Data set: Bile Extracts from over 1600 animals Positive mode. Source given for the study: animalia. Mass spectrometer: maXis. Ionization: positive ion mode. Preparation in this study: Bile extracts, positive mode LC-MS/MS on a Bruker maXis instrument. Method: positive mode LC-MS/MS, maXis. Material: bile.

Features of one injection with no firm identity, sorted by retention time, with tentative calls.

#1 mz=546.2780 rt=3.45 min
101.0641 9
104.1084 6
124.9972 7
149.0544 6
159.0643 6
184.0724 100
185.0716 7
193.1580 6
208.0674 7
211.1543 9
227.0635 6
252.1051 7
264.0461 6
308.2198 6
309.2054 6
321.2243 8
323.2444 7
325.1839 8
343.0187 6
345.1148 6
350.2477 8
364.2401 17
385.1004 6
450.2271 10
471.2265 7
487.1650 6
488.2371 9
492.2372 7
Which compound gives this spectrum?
Tentative composition C26H45NO9P+. The call may need more than this one scan. Confidence 0.51.

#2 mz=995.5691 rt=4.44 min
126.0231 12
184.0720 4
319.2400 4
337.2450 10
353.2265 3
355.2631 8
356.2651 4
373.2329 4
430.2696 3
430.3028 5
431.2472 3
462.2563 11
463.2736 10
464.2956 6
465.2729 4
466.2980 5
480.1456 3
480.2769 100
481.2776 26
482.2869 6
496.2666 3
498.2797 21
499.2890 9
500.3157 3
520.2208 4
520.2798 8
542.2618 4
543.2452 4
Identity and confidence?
Tentative composition C52H87N2O12S2+. Confidence 0.54.

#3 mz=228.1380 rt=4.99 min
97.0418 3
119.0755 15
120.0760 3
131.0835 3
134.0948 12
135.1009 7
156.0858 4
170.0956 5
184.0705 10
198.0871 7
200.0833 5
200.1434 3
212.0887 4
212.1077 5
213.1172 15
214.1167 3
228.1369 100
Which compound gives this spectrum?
Mass differences fit CO to 200.1434. Fragments with one fitting formula: 170.0956 C12H12N+, 135.1009 C6H15O3+. No formula scored well. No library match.

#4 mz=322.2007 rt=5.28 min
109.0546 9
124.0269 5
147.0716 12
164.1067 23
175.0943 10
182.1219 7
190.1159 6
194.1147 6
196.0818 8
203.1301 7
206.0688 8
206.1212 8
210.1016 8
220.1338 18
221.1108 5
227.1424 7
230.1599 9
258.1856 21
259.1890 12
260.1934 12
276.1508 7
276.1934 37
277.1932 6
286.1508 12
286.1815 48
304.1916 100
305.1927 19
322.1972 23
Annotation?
Mass differences fit H2O to 304.1916, 2 H2O to 286.1815, CH2O2 + H2O to 258.1856. Fragment formulas: 304.1916 C18H26NO3+, 286.1815 C18H24NO2+. C18H28NO4+; most likely C18H27NO4 as [M+H]+. No structure assigned. Confidence 0.78.

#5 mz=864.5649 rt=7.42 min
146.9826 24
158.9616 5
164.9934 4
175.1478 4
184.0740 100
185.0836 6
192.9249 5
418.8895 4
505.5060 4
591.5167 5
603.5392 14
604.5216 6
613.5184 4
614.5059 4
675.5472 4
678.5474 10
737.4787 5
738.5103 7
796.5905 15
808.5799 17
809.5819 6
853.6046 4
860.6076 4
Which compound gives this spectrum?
Tentative composition C46H84NNaO10P+. This ion alone may not settle the call. Confidence 0.60.
